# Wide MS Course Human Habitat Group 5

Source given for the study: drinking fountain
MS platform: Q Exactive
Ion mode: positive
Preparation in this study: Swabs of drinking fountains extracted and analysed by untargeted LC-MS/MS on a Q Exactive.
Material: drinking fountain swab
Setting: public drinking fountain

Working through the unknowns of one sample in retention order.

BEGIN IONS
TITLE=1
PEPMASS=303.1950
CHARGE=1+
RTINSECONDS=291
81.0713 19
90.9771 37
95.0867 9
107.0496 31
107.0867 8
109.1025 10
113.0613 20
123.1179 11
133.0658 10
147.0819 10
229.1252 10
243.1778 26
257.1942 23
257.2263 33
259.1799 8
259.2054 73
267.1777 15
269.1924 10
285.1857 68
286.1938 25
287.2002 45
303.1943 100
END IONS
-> Losses from the precursor: H2O to 285.1857, CO2 to 259.2054. Low-mass fragments fit 123.1179 C9H15+, 107.0496 C7H7O+. Formula: undetermined. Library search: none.

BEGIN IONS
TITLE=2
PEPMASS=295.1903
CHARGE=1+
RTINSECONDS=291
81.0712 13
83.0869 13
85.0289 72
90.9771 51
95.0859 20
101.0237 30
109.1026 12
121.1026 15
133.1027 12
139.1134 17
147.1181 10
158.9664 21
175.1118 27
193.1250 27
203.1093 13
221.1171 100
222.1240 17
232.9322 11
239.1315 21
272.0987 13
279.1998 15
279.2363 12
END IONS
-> Composition C17H27O4+; not identified further.

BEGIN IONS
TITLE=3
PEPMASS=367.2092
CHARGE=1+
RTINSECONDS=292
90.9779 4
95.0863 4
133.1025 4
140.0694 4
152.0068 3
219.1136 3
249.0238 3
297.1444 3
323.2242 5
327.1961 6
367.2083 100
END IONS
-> Ion formula probably C18H32NaO6+. Another ion of the same compound would help confirm this.

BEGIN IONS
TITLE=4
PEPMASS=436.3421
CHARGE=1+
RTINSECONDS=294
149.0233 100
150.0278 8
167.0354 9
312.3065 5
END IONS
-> C26H46NO4+; most likely C26H42O4 as [M+NH4]+. No structure assigned. Class: Benzene and substituted derivatives.
Annotated peaks: 149.0233 = C8H5O3+; 167.0354 = C8H7O4+
Candidates for C26H42O4 [M+NH4]+, with the chance of each: Dinonyl phthalate, CCCCCCCCCOC(=O)c1ccccc1C(=O)OCCCCCCCCC: 0.10; dinonan-2-yl benzene-1,3-dicarboxylate, CCCCCCCC(C)OC(=O)c1cccc(C(=O)OC(C)CCCCCCC)c1: 0.03; Di(2,6-dimethyl-4-heptyl) phthalate, CC(C)CC(CC(C)C)OC(=O)c1ccccc1C(=O)OC(CC(C)C)CC(C)C: 0.03; not listed: 0.84

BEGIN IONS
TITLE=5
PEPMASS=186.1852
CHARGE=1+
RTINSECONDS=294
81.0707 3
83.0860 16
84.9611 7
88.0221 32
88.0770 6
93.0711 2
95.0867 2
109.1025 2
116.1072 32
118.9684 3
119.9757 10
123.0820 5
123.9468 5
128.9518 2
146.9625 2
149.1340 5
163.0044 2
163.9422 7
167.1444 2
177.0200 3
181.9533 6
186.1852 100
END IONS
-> Ion formula probably C11H24NO+.

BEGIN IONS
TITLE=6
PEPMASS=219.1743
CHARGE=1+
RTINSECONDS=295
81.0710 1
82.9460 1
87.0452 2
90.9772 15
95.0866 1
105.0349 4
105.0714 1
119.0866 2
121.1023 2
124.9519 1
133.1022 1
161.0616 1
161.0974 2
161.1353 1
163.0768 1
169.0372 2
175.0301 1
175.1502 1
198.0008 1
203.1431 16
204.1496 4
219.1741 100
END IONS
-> Ion formula probably C15H23O+.

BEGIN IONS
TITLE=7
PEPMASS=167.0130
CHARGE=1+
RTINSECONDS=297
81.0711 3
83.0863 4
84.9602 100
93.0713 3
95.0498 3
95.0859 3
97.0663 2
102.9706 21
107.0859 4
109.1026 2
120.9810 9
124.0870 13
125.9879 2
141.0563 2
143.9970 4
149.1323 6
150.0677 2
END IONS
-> Likely calcium adduct ion: CaC5H7N2O2+.

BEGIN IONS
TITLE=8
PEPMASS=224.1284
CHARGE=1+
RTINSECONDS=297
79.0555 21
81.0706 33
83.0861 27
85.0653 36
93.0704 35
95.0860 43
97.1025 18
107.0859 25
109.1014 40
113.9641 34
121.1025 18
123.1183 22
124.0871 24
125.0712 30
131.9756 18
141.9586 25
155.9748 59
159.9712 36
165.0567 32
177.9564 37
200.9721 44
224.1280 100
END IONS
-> Ion formula probably C12H18NO3+. The call may need more than this one scan.
